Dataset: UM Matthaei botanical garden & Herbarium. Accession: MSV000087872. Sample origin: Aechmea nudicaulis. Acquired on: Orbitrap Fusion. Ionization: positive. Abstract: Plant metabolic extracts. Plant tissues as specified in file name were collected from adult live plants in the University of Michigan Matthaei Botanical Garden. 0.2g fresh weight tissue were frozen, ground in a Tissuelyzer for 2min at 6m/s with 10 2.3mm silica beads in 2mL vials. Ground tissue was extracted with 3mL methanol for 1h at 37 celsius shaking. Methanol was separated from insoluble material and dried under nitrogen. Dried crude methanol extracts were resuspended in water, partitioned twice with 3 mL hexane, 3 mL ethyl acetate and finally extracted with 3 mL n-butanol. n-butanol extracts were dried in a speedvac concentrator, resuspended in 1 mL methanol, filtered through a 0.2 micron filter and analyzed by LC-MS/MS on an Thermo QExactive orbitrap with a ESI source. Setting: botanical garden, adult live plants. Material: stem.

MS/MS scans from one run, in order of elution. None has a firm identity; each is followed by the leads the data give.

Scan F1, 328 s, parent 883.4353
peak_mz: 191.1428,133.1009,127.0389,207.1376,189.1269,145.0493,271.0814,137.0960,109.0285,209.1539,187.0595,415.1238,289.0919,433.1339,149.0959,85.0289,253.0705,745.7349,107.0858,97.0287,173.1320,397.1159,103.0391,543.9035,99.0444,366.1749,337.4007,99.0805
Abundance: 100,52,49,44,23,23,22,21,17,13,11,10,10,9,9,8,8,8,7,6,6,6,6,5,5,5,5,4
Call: Fragments with one fitting formula: 173.1320 C13H17+, 149.0959 C10H13O+, 137.0960 C9H13O+, 133.1009 C10H13+, 109.0285 C6H5O2+, 107.0858 C8H11+, 103.0391 C4H7O3+, 97.0287 C5H5O2+, 85.0289 C4H5O2+. Formula: undetermined. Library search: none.

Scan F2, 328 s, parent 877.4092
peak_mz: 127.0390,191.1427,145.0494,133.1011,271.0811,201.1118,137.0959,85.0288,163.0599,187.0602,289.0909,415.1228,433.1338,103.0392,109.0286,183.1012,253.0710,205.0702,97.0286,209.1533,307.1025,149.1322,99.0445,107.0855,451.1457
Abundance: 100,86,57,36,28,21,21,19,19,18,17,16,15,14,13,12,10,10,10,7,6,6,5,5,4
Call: Tentative composition C41H65O20+. Confidence 0.78.
Annotated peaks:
  85.0288 C4H5O2+
  97.0286 C5H5O2+
  99.0445 C5H7O2+
  103.0392 C4H7O3+
  107.0855 C8H11+
  109.0286 C6H5O2+
  133.1011 C10H13+
  137.0959 C9H13O+
  149.1322 C11H17+
  163.0599 C6H11O5+
  183.1012 C10H15O3+
  187.0602 C8H11O5+
  191.1427 C13H19O+
  201.1118 C10H17O4+
  205.0702 C8H13O6+
  209.1533 C13H21O2+
  253.0710 C12H13O6+
  271.0811 C12H15O7+
  289.0909 C12H17O8+
  307.1025 C12H19O9+
  415.1228 C18H23O11+
  433.1338 C18H25O12+

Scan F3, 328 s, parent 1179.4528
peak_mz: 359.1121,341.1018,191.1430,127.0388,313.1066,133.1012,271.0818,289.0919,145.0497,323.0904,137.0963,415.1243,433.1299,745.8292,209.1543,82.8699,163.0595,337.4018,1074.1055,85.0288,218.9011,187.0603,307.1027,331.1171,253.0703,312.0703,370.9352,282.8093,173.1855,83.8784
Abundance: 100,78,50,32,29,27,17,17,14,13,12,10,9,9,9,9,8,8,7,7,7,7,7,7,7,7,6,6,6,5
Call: Fragments with one fitting formula: 137.0963 C9H13O+, 133.1012 C10H13+, 85.0288 C4H5O2+. Formula: undetermined. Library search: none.

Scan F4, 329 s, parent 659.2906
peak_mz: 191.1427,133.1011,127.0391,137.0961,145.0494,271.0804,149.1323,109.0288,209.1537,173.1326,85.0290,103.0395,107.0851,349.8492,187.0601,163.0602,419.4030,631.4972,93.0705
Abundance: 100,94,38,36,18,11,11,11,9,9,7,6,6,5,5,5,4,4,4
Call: Likely formula C31H46O15 ([M+H]+, ion C31H47O15+). Confidence 0.86.
Annotated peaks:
  85.0290 C4H5O2+
  93.0705 C7H9+
  103.0395 C4H7O3+
  107.0851 C8H11+
  109.0288 C6H5O2+
  133.1011 C10H13+
  137.0961 C9H13O+
  149.1323 C11H17+
  163.0602 C6H11O5+
  173.1326 C13H17+
  187.0601 C8H11O5+
  191.1427 C13H19O+
  209.1537 C13H21O2+
  271.0804 C12H15O7+

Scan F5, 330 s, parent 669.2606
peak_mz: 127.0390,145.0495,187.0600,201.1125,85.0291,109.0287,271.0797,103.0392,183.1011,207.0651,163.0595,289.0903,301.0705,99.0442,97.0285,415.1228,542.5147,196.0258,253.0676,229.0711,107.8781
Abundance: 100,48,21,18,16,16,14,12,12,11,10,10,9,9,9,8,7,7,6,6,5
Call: Fragments with one fitting formula: 109.0287 C6H5O2+, 103.0392 C4H7O3+, 99.0442 C5H7O2+, 97.0285 C5H5O2+, 85.0291 C4H5O2+. Formula: undetermined. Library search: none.

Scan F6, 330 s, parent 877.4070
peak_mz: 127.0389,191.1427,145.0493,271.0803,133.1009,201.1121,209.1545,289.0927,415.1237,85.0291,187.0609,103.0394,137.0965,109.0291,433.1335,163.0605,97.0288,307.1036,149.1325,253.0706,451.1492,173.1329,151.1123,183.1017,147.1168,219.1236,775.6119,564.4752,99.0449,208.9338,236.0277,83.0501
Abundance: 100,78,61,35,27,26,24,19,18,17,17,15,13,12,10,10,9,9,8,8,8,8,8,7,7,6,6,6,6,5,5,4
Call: Tentative composition C41H65O20+. Confidence 0.78.
Annotated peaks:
  85.0291 C4H5O2+
  97.0288 C5H5O2+
  99.0449 C5H7O2+
  103.0394 C4H7O3+
  109.0291 C6H5O2+
  133.1009 C10H13+
  137.0965 C9H13O+
  147.1168 C11H15+
  149.1325 C11H17+
  151.1123 C10H15O+
  163.0605 C6H11O5+
  173.1329 C13H17+
  183.1017 C10H15O3+
  187.0609 C8H11O5+
  191.1427 C13H19O+
  201.1121 C10H17O4+
  209.1545 C13H21O2+
  219.1236 C10H19O5+
  253.0706 C12H13O6+
  271.0803 C12H15O7+
  289.0927 C12H17O8+
  307.1036 C12H19O9+
  415.1237 C18H23O11+
  433.1335 C18H25O12+
  451.1492 C36H19+

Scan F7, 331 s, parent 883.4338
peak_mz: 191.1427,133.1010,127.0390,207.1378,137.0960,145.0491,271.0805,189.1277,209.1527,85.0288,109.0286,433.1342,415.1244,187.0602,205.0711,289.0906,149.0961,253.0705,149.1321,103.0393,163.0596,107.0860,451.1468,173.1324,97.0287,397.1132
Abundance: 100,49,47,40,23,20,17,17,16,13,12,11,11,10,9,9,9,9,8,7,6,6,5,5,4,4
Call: Fragments with one fitting formula: 173.1324 C13H17+, 149.1321 C11H17+, 149.0961 C10H13O+, 137.0960 C9H13O+, 133.1010 C10H13+, 109.0286 C6H5O2+, 107.0860 C8H11+, 103.0393 C4H7O3+, 85.0288 C4H5O2+. Formula: undetermined. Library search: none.

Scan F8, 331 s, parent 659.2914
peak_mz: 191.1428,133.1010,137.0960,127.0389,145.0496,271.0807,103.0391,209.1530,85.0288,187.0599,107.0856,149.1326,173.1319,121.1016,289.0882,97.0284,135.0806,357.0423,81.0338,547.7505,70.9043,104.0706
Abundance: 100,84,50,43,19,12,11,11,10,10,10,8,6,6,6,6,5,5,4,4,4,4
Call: Likely formula C31H46O15 ([M+H]+, ion C31H47O15+). Confidence 0.86.
Annotated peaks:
  81.0338 C5H5O+
  85.0288 C4H5O2+
  97.0284 C5H5O2+
  103.0391 C4H7O3+
  107.0856 C8H11+
  121.1016 C9H13+
  133.1010 C10H13+
  135.0806 C9H11O+
  137.0960 C9H13O+
  149.1326 C11H17+
  173.1319 C13H17+
  187.0599 C8H11O5+
  191.1428 C13H19O+
  209.1530 C13H21O2+
  271.0807 C12H15O7+

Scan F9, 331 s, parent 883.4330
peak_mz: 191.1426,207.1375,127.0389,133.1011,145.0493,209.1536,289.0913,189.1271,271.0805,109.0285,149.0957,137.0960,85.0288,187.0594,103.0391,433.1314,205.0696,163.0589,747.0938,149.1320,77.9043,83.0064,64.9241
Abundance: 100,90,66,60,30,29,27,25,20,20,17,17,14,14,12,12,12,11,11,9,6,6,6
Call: Fragments with one fitting formula: 149.1320 C11H17+, 137.0960 C9H13O+, 133.1011 C10H13+, 109.0285 C6H5O2+, 103.0391 C4H7O3+, 85.0288 C4H5O2+. Formula: undetermined. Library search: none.

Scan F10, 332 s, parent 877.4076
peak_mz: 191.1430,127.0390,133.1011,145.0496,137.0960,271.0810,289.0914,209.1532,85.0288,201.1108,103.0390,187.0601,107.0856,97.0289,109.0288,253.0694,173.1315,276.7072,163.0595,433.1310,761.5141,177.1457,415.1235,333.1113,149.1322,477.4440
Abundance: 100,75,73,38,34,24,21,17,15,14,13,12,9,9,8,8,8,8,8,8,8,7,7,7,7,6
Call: Tentative composition C41H65O20+. Confidence 0.78.
Annotated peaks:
  85.0288 C4H5O2+
  97.0289 C5H5O2+
  103.0390 C4H7O3+
  107.0856 C8H11+
  109.0288 C6H5O2+
  133.1011 C10H13+
  137.0960 C9H13O+
  149.1322 C11H17+
  163.0595 C6H11O5+
  173.1315 C13H17+
  187.0601 C8H11O5+
  191.1430 C13H19O+
  209.1532 C13H21O2+
  253.0694 C12H13O6+
  271.0810 C12H15O7+
  289.0914 C12H17O8+
  333.1113 C21H17O4+
  415.1235 C18H23O11+
  477.4440 C35H57+

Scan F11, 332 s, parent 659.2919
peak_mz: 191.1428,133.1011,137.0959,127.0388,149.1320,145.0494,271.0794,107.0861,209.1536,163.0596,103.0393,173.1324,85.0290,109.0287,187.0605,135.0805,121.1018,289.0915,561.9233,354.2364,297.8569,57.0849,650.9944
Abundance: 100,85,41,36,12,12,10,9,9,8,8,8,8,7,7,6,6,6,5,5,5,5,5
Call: Likely formula C31H46O15 ([M+H]+, ion C31H47O15+). Confidence 0.86.
Annotated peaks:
  85.0290 C4H5O2+
  103.0393 C4H7O3+
  107.0861 C8H11+
  109.0287 C6H5O2+
  121.1018 C9H13+
  133.1011 C10H13+
  135.0805 C9H11O+
  137.0959 C9H13O+
  149.1320 C11H17+
  163.0596 C6H11O5+
  173.1324 C13H17+
  187.0605 C8H11O5+
  191.1428 C13H19O+
  209.1536 C13H21O2+
  289.0915 C12H17O8+

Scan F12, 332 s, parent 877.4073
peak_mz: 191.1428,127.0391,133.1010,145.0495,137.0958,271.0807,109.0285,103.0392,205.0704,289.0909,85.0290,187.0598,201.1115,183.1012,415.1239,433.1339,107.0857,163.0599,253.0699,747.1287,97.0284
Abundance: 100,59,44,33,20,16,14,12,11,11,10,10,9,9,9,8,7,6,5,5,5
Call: Tentative composition C41H65O20+. Confidence 0.78.
Annotated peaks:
  85.0290 C4H5O2+
  97.0284 C5H5O2+
  103.0392 C4H7O3+
  107.0857 C8H11+
  109.0285 C6H5O2+
  133.1010 C10H13+
  137.0958 C9H13O+
  163.0599 C6H11O5+
  183.1012 C10H15O3+
  187.0598 C8H11O5+
  191.1428 C13H19O+
  201.1115 C10H17O4+
  205.0704 C8H13O6+
  253.0699 C12H13O6+
  271.0807 C12H15O7+
  289.0909 C12H17O8+
  415.1239 C18H23O11+
  433.1339 C18H25O12+

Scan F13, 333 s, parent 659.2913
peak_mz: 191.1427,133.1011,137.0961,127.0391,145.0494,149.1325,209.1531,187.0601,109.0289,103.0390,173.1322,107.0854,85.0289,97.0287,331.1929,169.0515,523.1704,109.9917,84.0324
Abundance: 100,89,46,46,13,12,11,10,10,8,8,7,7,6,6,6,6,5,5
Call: Likely formula C31H46O15 ([M+H]+, ion C31H47O15+). Confidence 0.85.
Annotated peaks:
  85.0289 C4H5O2+
  97.0287 C5H5O2+
  103.0390 C4H7O3+
  107.0854 C8H11+
  109.0289 C6H5O2+
  133.1011 C10H13+
  137.0961 C9H13O+
  149.1325 C11H17+
  173.1322 C13H17+
  187.0601 C8H11O5+
  191.1427 C13H19O+
  209.1531 C13H21O2+

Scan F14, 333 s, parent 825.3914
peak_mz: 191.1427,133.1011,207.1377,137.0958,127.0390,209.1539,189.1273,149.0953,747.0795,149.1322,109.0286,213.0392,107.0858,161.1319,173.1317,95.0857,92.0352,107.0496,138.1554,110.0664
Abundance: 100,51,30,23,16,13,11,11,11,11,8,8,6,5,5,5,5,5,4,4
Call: Fragments with one fitting formula: 173.1317 C13H17+, 161.1319 C12H17+, 149.1322 C11H17+, 133.1011 C10H13+, 109.0286 C6H5O2+, 107.0858 C8H11+. Formula: undetermined. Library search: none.

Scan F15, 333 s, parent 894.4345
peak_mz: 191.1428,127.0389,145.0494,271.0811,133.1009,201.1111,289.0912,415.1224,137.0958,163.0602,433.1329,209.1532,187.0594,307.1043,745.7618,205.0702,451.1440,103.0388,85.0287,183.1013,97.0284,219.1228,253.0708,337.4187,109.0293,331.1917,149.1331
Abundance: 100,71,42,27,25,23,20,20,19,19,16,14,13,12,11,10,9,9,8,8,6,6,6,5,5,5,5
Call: Tentative composition C41H68NO20+. Another ion of the same compound would help confirm this. Confidence 0.68.
Annotated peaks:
  85.0287 C4H5O2+
  97.0284 C5H5O2+
  103.0388 C4H7O3+
  109.0293 C6H5O2+
  133.1009 C10H13+
  137.0958 C9H13O+
  149.1331 C11H17+
  163.0602 C6H11O5+
  183.1013 C10H15O3+
  187.0594 C8H11O5+
  191.1428 C13H19O+
  201.1111 C10H17O4+
  205.0702 C8H13O6+
  209.1532 C13H21O2+
  219.1228 C10H19O5+
  253.0708 C12H13O6+
  271.0811 C12H15O7+
  289.0912 C12H17O8+
  307.1043 C15H17NO6+•
  331.1917 C20H27O4+
  415.1224 C18H23O11+
  433.1329 C18H25O12+
  451.1440 C18H27O13+

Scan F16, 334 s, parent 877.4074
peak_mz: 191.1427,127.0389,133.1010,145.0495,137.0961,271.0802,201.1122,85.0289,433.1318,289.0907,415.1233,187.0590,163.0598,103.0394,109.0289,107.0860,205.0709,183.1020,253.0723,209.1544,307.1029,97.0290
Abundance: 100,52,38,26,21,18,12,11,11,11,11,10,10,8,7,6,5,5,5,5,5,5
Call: Tentative composition C41H65O20+. Confidence 0.78.
Annotated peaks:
  85.0289 C4H5O2+
  97.0290 C5H5O2+
  103.0394 C4H7O3+
  107.0860 C8H11+
  109.0289 C6H5O2+
  133.1010 C10H13+
  137.0961 C9H13O+
  163.0598 C6H11O5+
  183.1020 C10H15O3+
  187.0590 C8H11O5+
  191.1427 C13H19O+
  201.1122 C10H17O4+
  205.0709 C8H13O6+
  209.1544 C13H21O2+
  271.0802 C12H15O7+
  289.0907 C12H17O8+
  307.1029 C12H19O9+
  415.1233 C18H23O11+
  433.1318 C18H25O12+
